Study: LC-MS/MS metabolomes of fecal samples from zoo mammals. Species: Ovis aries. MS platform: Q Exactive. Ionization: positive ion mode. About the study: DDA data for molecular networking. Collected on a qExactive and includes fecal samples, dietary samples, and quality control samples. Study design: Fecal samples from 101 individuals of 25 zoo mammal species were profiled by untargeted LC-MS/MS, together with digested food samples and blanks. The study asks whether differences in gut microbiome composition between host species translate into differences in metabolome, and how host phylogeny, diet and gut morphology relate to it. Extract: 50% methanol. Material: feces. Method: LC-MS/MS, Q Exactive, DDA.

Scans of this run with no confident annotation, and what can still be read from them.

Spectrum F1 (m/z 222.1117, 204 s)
222.1123 = 1000 (precursor) / 175.1113 = 14 / 163.0184 = 28 / 161.1324 = 33 / 157.9740 = 13 / 157.9350 = 83 / 150.0912 = 15 (C9H12NO+) / 149.0119 = 17 /
147.1171 = 15 (C11H15+) / 139.9239 = 125 / 136.0390 = 17 (C7H6NO2+) / 122.0600 = 162 (C7H8NO+) / 121.1011 = 11 (C9H13+) / 116.9861 = 13 / 111.9686 = 12 / 107.0854 = 15 (C8H11+) /
101.0596 = 97 (C5H9O2+) / 98.9752 = 15 / 87.0441 = 30 (C4H7O2+) / 83.0492 = 31 (C5H7O+) / 58.0653 = 12 (C3H8N+) / 55.0546 = 44 (C4H7+)
Annotation: Ion formula probably C12H16NO3+. (p = 0.63)

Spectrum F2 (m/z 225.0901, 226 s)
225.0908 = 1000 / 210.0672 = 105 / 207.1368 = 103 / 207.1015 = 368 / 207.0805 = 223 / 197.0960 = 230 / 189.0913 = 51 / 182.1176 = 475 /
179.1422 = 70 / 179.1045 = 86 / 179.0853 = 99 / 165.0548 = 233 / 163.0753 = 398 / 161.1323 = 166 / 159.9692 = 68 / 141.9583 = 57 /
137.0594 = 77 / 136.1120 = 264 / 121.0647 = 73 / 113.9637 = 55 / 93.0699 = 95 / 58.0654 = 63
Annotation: Ion formula probably C15H13O2+.

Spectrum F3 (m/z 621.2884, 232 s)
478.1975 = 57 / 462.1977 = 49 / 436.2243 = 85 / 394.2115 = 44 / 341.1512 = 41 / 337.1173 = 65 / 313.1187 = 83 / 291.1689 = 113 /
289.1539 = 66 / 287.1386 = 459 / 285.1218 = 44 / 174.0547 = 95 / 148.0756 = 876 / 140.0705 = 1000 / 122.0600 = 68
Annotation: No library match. No confident formula. Low-mass fragments fit 140.0705 C7H10NO2+, 122.0600 C7H8NO+.

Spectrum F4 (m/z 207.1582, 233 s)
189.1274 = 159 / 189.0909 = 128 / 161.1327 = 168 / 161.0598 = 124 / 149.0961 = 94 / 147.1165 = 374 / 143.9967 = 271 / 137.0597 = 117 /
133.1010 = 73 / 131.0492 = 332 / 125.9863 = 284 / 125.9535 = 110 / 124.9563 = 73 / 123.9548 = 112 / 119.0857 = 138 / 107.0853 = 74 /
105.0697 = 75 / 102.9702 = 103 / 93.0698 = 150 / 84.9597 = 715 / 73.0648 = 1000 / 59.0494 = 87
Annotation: Ion C10H23O4+, likely [M+H]+ of C10H22O4; structure open. Much of the strong signal is not assigned to this ion.

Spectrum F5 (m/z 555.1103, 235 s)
555.1123 = 186 (precursor) / 537.1028 = 172 (C27H21O12+) / 519.0909 = 218 (C27H19O11+) / 495.0953 = 114 / 493.1132 = 134 (C26H21O10+) / 491.0964 = 293 (C26H19O10+) / 475.1001 = 232 / 473.0855 = 70 (C26H17O9+) /
465.1784 = 55 / 465.1171 = 1000 (C25H21O9+) / 447.1076 = 707 (C25H19O8+) / 431.0732 = 49 / 429.0965 = 43 (C25H17O7+) / 423.1205 = 78 / 421.0921 = 145 (C23H17O8+) / 419.0758 = 130 (C23H15O8+) /
415.0829 = 68 / 387.0857 = 155 (C23H15O6+) / 325.0680 = 44 / 301.0706 = 61 (C16H13O6+) / 121.0284 = 50 (C7H5O2+) / 86.0967 = 67
Annotation: Ion formula probably C27H23O13+. (p = 0.51)

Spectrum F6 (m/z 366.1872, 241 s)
366.1888 = 1000 (precursor) / 348.2168 = 267 / 348.1785 = 43 (C17H27NNaO5+) / 347.1830 = 9 / 292.1531 = 15 (C16H22NO4+) / 280.1540 = 27 (C15H22NO4+) / 249.1102 = 10 / 215.1427 = 9 /
187.1478 = 16 (C14H19+) / 161.1328 = 19 (C12H17+) / 130.0863 = 266 (C6H12NO2+) / 112.0756 = 66 (C6H10NO+) / 105.0698 = 10 / 98.0602 = 9 / 95.0854 = 9 / 84.0809 = 24 (C5H10N+) /
81.0701 = 9
Annotation: Ion formula probably C17H29NNaO6+. Another ion of the same compound would help confirm this. (p = 0.77)

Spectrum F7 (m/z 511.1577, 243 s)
475.1377 = 109 (C27H23O8+) / 457.1274 = 733 (C27H21O7+) / 439.1178 = 1000 (C27H19O6+) / 429.1325 = 255 (C26H21O6+) / 415.1189 = 38 / 411.1224 = 339 (C26H19O5+) / 397.1053 = 34 / 387.1248 = 46 /
369.1104 = 41 / 85.0647 = 36
Annotation: Ion formula probably C27H27O10+. (p = 0.57)

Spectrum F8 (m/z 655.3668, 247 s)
498.2593 = 1000 (C27H36N3O6+) / 498.1852 = 33 / 466.2347 = 316 (C26H32N3O5+) / 359.1599 = 32 / 301.1548 = 115 (C17H21N2O3+)
Annotation: Ion formula probably C35H51N4O8+. (p = 0.70)

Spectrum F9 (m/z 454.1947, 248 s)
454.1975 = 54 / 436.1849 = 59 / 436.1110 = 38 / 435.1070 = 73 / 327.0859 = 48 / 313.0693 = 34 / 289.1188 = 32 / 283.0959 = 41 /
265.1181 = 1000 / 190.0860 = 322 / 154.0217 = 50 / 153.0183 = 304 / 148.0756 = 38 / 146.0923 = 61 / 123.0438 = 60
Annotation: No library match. Ranked ion formulas (unconfirmed): C24H28N3O6+, score 0.73. Top candidate: [M+H]+ of C24H27N3O6. Under C24H28N3O6+: main product ions: 436.1849 C24H26N3O5+, 327.0859 C18H15O6+, 283.0959 C17H15O4+, 265.1181 C13H17N2O4+, 190.0860 C11H12NO2+, 153.0183 C7H5O4+, 146.0923 C5H12N3O2+, 123.0438 C7H7O2+.

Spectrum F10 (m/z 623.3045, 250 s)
480.2134 = 339 (C26H30N3O6+) / 464.2151 = 395 (C23H32N2O8+•) / 454.2317 = 181 / 341.1494 = 106 (C19H21N2O4+) / 340.1424 = 340 (C19H20N2O4+•) / 339.1335 = 1000 (C19H19N2O4+) / 321.1233 = 106 (C19H17N2O3+) / 314.1614 = 497 (C18H22N2O3+•) /
313.1542 = 367 (C18H21N2O3+) / 313.1194 = 154 (C17H17N2O4+) / 298.1296 = 101 (C14H20NO6+) / 297.1242 = 186 (C17H17N2O3+) / 287.1383 = 642 (C16H19N2O3+) / 285.1230 = 77 (C16H17N2O3+) / 261.1227 = 160 (C14H17N2O3+) / 190.0504 = 85 (C10H8NO3+) /
174.0548 = 185 (C10H8NO2+) / 168.1020 = 299 (C9H14NO2+) / 148.0757 = 706 (C9H10NO+) / 146.0605 = 203 (C9H8NO+) / 140.0704 = 900 (C7H10NO2+) / 126.0913 = 76 (C7H12NO+)
Annotation: Ion formula probably C33H43N4O8+. (p = 0.57)

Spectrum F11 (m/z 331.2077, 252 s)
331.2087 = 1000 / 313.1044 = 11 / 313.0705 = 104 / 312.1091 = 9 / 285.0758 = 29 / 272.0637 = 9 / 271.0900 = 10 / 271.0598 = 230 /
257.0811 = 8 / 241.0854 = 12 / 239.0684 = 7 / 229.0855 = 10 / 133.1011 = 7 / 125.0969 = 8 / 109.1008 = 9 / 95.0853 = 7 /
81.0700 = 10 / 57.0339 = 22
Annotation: Ion formula C15H32NaO6+; adduct and structure open. Another ion of the same compound would help confirm this.

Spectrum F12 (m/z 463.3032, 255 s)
445.2990 = 392 / 427.2846 = 964 (C27H39O4+) / 409.2741 = 1000 (C27H37O3+) / 391.2631 = 620 (C27H35O2+) / 321.2210 = 206 / 303.1959 = 186 (C19H27O3+) / 295.2051 = 197 / 287.1998 = 187 (C19H27O2+) /
285.1849 = 324 (C19H25O2+) / 271.2059 = 177 (C19H27O+) / 269.1890 = 219 (C19H25O+) / 201.1640 = 174 (C15H21+) / 159.0807 = 217 (C11H11O+) / 147.1166 = 95 (C11H15+) / 125.0964 = 98 (C8H13O+) / 123.0802 = 98 (C8H11O+) /
113.0598 = 240 (C6H9O2+) / 109.0648 = 170 (C7H9O+) / 107.0855 = 195 (C8H11+) / 95.0857 = 195 (C7H11+) / 85.0648 = 247 (C5H9O+) / 81.0698 = 94 (C6H9+)
Annotation: Ion C27H43O6+, likely [M+H]+ of C27H42O6; structure open. Likely class: Steroids and steroid derivatives. (p = 0.79)

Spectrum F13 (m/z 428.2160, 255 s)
428.2163 = 49 (precursor) / 410.2879 = 50 / 386.2083 = 36 / 305.1494 = 559 (C16H21N2O4+) / 304.1410 = 99 / 303.1337 = 1000 (C16H19N2O4+) / 285.1229 = 60 (C16H17N2O3+) / 263.1389 = 70 (C14H19N2O3+) /
261.1227 = 114 (C14H17N2O3+) / 245.1277 = 35 / 243.1119 = 36 / 231.1121 = 46 (C13H15N2O2+) / 198.1485 = 38 / 144.1019 = 510 (C7H14NO2+) / 126.0914 = 57 (C7H12NO+) / 124.0758 = 84 (C7H10NO+) /
118.0862 = 83 (C5H12NO2+) / 101.0599 = 39
Annotation: Ion formula probably C23H30N3O5+. (p = 0.90)

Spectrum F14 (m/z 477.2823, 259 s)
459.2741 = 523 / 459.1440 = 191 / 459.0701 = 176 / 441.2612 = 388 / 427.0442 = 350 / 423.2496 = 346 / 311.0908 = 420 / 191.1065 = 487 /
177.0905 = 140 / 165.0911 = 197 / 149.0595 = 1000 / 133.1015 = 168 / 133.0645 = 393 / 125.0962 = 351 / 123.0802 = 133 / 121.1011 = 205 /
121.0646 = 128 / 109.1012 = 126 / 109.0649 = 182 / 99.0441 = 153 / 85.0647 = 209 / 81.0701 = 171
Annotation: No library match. Ranked ion formulas (unconfirmed): C27H41O7+, score 0.87. Under C27H41O7+: main product ions: 459.2741 C27H39O6+, 191.1065 C12H15O2+, 177.0905 C11H13O2+, 165.0911 C10H13O2+, 149.0595 C9H9O2+, 133.1015 C10H13+, 133.0645 C9H9O+, 125.0962 C8H13O+, 123.0802 C8H11O+, 121.1011 C9H13+, 121.0646 C8H9O+, 109.1012 C8H13+, 109.0649 C7H9O+, 99.0441 C5H7O2+, 85.0647 C5H9O+, 81.0701 C6H9+. Neutral losses: H2O to 459.2741.

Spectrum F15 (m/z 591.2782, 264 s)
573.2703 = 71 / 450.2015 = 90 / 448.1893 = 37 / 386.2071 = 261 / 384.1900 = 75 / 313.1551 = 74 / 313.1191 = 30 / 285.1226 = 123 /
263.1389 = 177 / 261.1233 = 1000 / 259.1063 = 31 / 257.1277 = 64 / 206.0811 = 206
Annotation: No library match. Ranked ion formulas (unconfirmed): C29H45ClN2NaO7+, score 0.19; C32H39N4O7+, score 0.15.
